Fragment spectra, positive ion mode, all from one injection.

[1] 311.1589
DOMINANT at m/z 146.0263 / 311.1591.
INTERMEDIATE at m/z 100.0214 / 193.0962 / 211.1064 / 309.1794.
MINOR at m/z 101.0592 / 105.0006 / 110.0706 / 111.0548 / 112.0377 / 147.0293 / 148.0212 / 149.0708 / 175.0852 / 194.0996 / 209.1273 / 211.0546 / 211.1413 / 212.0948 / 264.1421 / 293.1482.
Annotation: Mass differences fit H2O to 293.1482. By mass alone: 111.0548 C5H7N2O+. RT 3.8 min.

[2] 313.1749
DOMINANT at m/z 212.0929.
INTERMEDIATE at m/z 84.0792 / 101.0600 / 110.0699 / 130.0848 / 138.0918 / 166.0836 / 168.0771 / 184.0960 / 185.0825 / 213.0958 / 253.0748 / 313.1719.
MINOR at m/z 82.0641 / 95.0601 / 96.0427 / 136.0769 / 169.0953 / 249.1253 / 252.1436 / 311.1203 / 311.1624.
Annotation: Ion formula probably C15H25N2O5+. This ion alone may not settle the call. (p = 0.63). RT 3.4 min.
Peak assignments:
  313.1719 C15H25N2O5+ (precursor)
  212.0929 C13H12N2O+•
  185.0825 C12H11NO+•
  184.0960 C9H14NO3+
  168.0771 C9H12O3+•
  138.0918 C8H12NO+
  130.0848 C6H12NO2+
  101.0600 C5H9O2+
  95.0601 C5H7N2+
  82.0641 C5H8N+

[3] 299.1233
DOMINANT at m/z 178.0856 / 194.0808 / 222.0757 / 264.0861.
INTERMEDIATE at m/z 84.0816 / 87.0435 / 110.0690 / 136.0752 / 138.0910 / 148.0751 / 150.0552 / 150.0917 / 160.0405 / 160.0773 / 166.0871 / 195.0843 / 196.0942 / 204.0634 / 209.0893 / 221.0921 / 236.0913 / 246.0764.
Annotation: Ion formula probably C13H19N2O6+. (p = 0.69). RT 3.5 min.
Peak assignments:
  264.0861 C13H14NO5+ loss of H2O + NH3
  246.0764 C13H12NO4+ loss of 2 H2O + NH3
  236.0913 C12H14NO4+ loss of CH5NO2
  222.0757 C11H12NO4+ loss of C2H7NO2
  221.0921 C11H13N2O3+ loss of C2H6O3
  194.0808 C10H12NO3+
  178.0856 C10H12NO2+
  150.0917 C9H12NO+
  150.0552 C8H8NO2+
  148.0751 C9H10NO+
  138.0910 C8H12NO+
  136.0752 C8H10NO+
  87.0435 C4H7O2+

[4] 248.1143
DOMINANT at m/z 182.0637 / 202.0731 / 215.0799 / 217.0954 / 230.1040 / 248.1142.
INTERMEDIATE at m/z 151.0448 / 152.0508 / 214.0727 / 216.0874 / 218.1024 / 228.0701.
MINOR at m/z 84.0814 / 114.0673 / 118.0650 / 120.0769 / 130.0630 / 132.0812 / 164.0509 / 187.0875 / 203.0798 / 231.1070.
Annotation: Ion formula probably C11H14N5O2+. (p = 0.55). RT 3.5 min.
Chance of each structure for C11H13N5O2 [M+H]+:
  CC(CO)c1cn2c3nc[nH]c3c(=O)n(C)c2n1 (in silico): 0.13
  none of these: 0.87
Peak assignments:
  248.1142 C11H14N5O2+ (precursor)
  230.1040 C11H12N5O+ loss of H2O
  218.1024 C10H12N5O+ loss of CH2O
  217.0954 C10H11N5O+•
  216.0874 C10H10N5O+ loss of CH4O
  215.0799 C10H9N5O+•
  214.0727 C10H8N5O+ loss of CH6O
  132.0812 C9H10N+
  120.0769 C3H10N3O2+
  118.0650 C8H8N+
  84.0814 C5H10N+

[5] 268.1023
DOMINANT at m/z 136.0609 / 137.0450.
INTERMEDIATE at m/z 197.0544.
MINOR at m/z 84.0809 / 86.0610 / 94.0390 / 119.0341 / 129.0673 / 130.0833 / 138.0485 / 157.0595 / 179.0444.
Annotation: [M+H]+ of C10H13N5O4; best candidate, uncertain: Adenosine, Nc1ncnc2c1ncn2C1OC(CO)C(O)C1O. (p = 0.69). RT 0.9 min.
Chance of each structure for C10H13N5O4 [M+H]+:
  Adenosine, Nc1ncnc2c1ncn2C1OC(CO)C(O)C1O: 0.69
  none of these: 0.31
Peak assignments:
  197.0544 C8H9N2O4+ loss of C2H5N3
  179.0444 C8H7N2O3+ loss of C2H7N3O
  157.0595 C6H9N2O3+
  137.0450 C5H5N4O+
  136.0609 C5H6N5+
  84.0809 C5H10N+

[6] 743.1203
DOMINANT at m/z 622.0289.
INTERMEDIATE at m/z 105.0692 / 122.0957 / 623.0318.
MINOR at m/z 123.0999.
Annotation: By mass alone: 122.0957 C8H12N+, 105.0692 C8H9+. Candidate ion formulas, none certain: C32H27N2O19+ (score 0.10, explains 87%). RT 1.7 min.

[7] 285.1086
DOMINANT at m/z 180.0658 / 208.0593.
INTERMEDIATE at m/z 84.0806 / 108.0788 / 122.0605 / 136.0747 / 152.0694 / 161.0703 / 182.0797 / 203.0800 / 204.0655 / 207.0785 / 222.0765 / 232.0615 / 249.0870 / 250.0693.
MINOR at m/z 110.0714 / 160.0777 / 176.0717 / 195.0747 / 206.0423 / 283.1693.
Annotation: Mass differences fit 2 H2O to 249.0870. By mass alone: 122.0605 C7H8NO+, 84.0806 C5H10N+. Often a marker: 84.0806 (lysine or pipecolate immonium); isomers are possible. Candidate ion formulas, none certain: C12H17N2O6+ (score 0.16, explains 77%). RT 3.4 min.

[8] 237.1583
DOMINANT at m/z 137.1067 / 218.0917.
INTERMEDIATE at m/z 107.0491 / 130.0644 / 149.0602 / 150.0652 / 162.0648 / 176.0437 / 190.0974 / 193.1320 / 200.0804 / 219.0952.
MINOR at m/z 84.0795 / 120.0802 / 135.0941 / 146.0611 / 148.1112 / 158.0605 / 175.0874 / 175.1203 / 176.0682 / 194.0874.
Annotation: By mass alone: 148.1112 C10H14N+, 137.1067 C8H13N2+, 120.0802 C8H10N+, 107.0491 C7H7O+. RT 3.5 min.

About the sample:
Organism or sample type: Rattus norvegicus
Acquired on: impact
Sample metadata: method: C18 reversed-phase UHPLC, positive mode, Bruker maXis Impact; material: cecal content
Tags: GNPS, Metabolomics
